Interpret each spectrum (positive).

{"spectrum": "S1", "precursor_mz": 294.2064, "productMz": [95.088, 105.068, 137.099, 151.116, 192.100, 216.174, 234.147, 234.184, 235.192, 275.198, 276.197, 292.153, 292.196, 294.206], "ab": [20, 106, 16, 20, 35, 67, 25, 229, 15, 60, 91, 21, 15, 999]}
Tentative composition C17H28NO3+. Confidence 0.78. RT = 3.5 min.
Structure candidates for C17H27NO3 [M+H]+, most likely first: CC(=O)CCC1C(C#N)C(C(C)C)CCC1(C)OC(C)=O (15%); CC(=O)NC1CCC2(C)CCC3C(C)C(=O)OC3C2C1C (5%); CC(=O)NC1CCC2(C)OC2CC(C)(C)C=CC(=O)C1C (4%); none of these (76%)
Peaks: 294.206 precursor; 276.197 C17H26NO2+; 234.184 C15H24NO+; 234.147 C14H20NO2+; 216.174 C15H22N+; 105.068 C8H9+

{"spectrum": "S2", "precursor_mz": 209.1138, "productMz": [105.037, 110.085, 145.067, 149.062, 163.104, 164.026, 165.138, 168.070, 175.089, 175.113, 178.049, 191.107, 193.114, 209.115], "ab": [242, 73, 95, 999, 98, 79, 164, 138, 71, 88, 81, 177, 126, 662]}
Ion formula C10H18NaO3+; adduct and structure open. Another ion of the same compound would help confirm this. Some main peaks are unassigned, so the spectrum may be mixed. RT = 3.6 min

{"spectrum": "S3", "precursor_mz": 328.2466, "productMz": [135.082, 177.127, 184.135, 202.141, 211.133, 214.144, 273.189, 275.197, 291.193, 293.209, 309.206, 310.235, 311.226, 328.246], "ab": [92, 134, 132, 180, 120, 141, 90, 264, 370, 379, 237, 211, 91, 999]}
Tentative composition C18H34NO4+. RT = 3.6 min

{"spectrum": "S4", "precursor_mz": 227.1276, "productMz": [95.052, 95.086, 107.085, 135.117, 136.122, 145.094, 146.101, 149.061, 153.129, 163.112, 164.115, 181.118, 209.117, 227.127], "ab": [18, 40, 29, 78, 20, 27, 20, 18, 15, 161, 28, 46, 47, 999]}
Likely formula C12H18O4 ([M+H]+, ion C12H19O4+). Confidence 0.86. RT = 3.7 min.
Peaks: 227.127 precursor; 209.117 C12H17O3+; 163.112 C11H15O+; 153.129 C10H17O+; 149.061 C9H9O2+; 135.117 C10H15+; 107.085 C8H11+; 95.086 C7H11+

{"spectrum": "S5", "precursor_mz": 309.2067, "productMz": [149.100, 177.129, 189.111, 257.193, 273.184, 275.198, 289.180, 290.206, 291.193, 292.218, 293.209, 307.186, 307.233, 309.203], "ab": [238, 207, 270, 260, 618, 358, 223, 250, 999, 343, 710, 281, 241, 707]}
Tentative composition C18H29O4+. RT = 3.7 min

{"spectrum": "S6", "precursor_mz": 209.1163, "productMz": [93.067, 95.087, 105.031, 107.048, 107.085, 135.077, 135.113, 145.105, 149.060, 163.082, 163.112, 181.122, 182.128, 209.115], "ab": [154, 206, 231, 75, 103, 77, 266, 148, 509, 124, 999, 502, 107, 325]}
Likely formula C12H16O3 ([M+H]+, ion C12H17O3+). Confidence 0.72. RT = 3.7 min.
Peaks: 181.122 C11H17O2+; 163.112 C11H15O+; 149.060 C9H9O2+; 107.085 C8H11+; 107.048 C7H7O+; 95.087 C7H11+

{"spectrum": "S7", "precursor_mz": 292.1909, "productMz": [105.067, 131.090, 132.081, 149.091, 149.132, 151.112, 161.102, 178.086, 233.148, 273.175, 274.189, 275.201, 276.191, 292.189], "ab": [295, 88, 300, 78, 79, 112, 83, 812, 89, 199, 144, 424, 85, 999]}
Likely formula C17H25NO3 ([M+H]+, ion C17H26NO3+). Confidence 0.78. RT = 3.7 min.
Peaks: 292.189 precursor; 178.086 C10H12NO2+; 151.112 C10H15O+; 149.132 C11H17+; 132.081 C9H10N+

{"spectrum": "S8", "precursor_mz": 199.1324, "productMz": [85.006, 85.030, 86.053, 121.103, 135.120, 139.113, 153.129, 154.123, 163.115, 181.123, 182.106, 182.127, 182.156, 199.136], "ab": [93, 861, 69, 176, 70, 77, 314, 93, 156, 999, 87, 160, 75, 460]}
Ion formula C11H19O3+; adduct and structure open. A better scan would help confirm this. Confidence 0.91. RT = 3.7 min.
Peaks: 181.123 C11H17O2+; 139.113 C9H15O+; 121.103 C9H13+; 85.030 C4H5O2+

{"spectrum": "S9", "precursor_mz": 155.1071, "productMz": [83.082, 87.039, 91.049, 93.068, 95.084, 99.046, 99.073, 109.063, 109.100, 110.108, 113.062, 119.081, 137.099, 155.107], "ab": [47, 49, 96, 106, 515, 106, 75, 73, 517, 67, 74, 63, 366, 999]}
Likely formula C9H14O2 ([M+H]+, ion C9H15O2+). A better scan would help confirm this. Confidence 0.89. RT = 3.7 min.
Peaks: 155.107 precursor; 109.100 C8H13+; 99.046 C5H7O2+; 95.084 C7H11+; 93.068 C7H9+

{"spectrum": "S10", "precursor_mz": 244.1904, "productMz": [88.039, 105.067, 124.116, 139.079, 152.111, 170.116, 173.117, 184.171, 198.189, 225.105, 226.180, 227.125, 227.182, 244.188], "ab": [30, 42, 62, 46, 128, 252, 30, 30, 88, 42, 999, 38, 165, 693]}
Tentative composition C13H26NO3+. A better scan would help confirm this. Confidence 0.86. RT = 3.8 min.
Peaks: 244.188 precursor; 226.180 C13H24NO2+

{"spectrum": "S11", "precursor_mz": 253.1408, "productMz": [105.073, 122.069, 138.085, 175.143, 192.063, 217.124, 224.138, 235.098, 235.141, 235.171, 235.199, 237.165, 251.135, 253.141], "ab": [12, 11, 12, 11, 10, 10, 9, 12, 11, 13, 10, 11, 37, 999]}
Tentative composition C12H22NaO4+. Another ion of the same compound would help confirm this. RT = 3.8 min

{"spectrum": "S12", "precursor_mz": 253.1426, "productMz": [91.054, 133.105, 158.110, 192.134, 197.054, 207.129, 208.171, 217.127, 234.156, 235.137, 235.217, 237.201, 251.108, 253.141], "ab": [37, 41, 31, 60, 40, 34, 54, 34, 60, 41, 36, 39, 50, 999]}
Tentative composition C12H22NaO4+. Another ion of the same compound would help confirm this. RT = 3.8 min

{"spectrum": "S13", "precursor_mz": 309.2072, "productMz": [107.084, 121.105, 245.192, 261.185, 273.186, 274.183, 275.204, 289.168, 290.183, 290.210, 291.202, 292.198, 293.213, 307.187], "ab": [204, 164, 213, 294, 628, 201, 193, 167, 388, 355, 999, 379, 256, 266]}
Ion formula C18H29O4+; adduct and structure open. A better scan would help confirm this. RT = 3.9 min

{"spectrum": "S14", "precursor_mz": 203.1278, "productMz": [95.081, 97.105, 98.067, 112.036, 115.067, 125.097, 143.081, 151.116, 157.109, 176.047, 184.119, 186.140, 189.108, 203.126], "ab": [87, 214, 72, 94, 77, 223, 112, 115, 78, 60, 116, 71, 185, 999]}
Ion formula C10H19O4+; adduct and structure open. A better scan would help confirm this. RT = 3.9 min

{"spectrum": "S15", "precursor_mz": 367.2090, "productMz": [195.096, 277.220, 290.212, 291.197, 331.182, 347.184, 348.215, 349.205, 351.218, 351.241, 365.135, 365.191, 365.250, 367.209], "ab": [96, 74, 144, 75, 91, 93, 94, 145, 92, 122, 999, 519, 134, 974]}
Tentative composition C18H32NaO6+. The call may need more than this one scan. RT = 3.9 min

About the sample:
Species: Homo sapiens
Acquired on: maXis
Study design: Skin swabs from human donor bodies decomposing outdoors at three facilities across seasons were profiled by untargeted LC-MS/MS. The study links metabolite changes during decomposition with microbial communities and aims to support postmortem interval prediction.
Clinical group: deceased
Treatment: decomposition of donor body outdoors
Material: skin swab
Extract: 80% methanol
Method: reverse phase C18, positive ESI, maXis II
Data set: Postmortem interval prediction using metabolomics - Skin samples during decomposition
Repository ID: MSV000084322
